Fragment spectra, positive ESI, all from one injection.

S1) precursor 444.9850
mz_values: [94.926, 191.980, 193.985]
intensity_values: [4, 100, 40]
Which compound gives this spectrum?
Reads as inorganic or metal-containing ion. Observed at 300 s.

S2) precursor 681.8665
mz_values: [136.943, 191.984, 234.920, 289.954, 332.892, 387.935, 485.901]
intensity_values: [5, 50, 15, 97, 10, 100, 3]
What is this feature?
Reads as inorganic or metal-containing ion. Observed at 298 s.

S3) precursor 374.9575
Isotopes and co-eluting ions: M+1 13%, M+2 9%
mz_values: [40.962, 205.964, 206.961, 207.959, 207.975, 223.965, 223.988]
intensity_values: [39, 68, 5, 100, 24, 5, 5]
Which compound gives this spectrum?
Reads as inorganic or metal-containing ion. Observed at 304 s.

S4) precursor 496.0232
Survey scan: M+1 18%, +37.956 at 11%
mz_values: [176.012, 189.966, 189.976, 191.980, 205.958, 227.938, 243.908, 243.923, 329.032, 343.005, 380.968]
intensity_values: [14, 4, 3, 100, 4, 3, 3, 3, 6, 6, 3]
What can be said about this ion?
Reads as inorganic or metal-containing ion. Observed at 303 s.

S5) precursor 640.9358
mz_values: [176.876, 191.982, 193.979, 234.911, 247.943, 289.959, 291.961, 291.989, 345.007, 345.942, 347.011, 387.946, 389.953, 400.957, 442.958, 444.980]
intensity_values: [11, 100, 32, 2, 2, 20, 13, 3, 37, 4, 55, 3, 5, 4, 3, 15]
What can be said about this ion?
Reads as inorganic or metal-containing ion. Observed at 300 s.

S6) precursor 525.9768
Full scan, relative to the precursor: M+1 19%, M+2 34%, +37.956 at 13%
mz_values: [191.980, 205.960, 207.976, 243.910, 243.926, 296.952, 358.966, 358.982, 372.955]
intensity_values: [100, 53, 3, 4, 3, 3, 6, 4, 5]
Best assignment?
Reads as inorganic or metal-containing ion. Observed at 303 s.

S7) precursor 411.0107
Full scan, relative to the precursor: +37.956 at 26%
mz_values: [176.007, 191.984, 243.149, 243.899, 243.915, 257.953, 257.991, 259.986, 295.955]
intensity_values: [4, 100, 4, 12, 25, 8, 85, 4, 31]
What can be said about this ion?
Reads as inorganic or metal-containing ion. Observed at 303 s.

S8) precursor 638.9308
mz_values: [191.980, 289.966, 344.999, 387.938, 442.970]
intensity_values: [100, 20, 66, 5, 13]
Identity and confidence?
Reads as inorganic or metal-containing ion. Observed at 299 s.

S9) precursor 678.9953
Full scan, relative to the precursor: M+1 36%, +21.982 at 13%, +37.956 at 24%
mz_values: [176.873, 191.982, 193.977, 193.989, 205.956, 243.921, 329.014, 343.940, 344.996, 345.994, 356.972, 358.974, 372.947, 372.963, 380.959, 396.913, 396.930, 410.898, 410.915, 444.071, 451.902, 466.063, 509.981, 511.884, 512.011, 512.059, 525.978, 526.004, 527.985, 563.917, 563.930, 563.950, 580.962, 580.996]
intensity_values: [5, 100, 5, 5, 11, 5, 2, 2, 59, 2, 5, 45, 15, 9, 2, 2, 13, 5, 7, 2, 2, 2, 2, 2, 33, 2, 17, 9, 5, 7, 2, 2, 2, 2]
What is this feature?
Reads as inorganic or metal-containing ion. Observed at 303 s.

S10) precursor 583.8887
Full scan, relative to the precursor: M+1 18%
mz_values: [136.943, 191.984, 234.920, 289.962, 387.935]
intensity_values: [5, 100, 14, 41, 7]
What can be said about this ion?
Reads as inorganic or metal-containing ion. Observed at 298 s.

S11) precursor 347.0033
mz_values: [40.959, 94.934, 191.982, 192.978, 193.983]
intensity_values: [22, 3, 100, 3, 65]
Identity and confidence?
Reads as inorganic or metal-containing ion. Observed at 302 s.

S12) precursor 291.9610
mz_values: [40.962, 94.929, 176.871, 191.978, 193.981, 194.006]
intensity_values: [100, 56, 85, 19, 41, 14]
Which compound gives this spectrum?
Reads as inorganic or metal-containing ion. Observed at 300 s.

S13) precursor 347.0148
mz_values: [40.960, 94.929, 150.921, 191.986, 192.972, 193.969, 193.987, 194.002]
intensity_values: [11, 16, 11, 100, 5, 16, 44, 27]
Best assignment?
Reads as inorganic or metal-containing ion. Observed at 298 s.

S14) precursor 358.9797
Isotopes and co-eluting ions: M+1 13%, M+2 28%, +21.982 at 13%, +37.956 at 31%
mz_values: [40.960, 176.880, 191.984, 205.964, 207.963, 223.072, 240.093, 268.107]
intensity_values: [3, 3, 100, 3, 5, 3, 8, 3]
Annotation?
Reads as inorganic or metal-containing ion. Observed at 304 s.

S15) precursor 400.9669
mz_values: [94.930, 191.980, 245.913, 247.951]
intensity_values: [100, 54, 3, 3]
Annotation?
Reads as inorganic or metal-containing ion. Observed at 302 s.

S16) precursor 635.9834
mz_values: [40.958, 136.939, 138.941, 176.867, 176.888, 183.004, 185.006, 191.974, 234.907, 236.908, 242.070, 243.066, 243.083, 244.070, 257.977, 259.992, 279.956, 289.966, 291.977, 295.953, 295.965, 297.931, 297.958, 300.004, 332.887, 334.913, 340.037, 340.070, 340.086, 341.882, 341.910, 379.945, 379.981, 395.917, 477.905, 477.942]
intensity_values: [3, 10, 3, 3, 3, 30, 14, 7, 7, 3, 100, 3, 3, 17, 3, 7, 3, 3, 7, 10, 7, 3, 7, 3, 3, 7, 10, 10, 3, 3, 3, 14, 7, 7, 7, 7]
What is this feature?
Reads as inorganic or metal-containing ion. Observed at 298 s.

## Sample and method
Organism: Homo sapiens
Acquired on: ABI Sciex 6600 TripleTOF
Sample: strain: PLC/PRF/5 (PLC) hepatocellular carcinoma cell line; genotype: wild type; material: Cultured cells; chromatography: HILIC; ACQUITY UPLC BEH Amide (100 x 2.1mm,1.7um)
Study: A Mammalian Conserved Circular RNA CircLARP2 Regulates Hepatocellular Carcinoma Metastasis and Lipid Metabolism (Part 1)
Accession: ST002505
